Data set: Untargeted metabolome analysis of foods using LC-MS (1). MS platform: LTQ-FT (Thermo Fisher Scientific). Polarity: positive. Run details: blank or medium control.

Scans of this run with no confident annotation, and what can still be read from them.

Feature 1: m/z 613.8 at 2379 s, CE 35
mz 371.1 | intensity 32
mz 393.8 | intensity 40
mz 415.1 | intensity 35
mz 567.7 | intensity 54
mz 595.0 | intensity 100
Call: Likely inorganic or metal-containing ion. (p = 0.65) The spectrum may be mixed.

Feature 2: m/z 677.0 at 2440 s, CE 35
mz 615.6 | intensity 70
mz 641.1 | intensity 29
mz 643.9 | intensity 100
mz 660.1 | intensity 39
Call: Likely inorganic or metal-containing ion. (p = 0.65)

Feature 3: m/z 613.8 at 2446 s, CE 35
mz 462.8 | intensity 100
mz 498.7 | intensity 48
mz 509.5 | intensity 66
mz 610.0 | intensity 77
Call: Likely inorganic or metal-containing ion. (p = 0.65) The spectrum may be mixed.

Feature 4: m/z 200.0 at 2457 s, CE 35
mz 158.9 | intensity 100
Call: Likely inorganic or metal-containing ion. (p = 0.65)

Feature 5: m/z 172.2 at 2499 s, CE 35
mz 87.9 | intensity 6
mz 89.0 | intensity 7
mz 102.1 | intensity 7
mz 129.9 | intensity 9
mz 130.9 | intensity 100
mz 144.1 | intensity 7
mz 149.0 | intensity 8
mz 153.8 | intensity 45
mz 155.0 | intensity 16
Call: Tentative composition C10H22NO+.

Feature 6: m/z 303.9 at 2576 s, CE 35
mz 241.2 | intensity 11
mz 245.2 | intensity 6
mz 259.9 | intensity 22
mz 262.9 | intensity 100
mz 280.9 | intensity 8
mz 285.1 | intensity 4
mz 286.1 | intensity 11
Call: Likely inorganic or metal-containing ion. (p = 0.65)

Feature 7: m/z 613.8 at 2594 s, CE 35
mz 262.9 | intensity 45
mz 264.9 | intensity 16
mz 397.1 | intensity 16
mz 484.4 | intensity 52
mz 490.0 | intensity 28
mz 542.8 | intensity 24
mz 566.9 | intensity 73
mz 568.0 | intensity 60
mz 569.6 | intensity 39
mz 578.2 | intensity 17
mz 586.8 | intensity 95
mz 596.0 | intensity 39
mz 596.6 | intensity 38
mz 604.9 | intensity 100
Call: Likely inorganic or metal-containing ion. (p = 0.65) The spectrum may be mixed.

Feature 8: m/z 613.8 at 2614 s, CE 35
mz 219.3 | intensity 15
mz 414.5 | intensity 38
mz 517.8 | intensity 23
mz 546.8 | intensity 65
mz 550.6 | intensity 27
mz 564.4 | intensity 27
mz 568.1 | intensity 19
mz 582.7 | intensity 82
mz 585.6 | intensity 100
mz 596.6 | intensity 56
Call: Likely inorganic or metal-containing ion. (p = 0.65) The spectrum may be mixed.
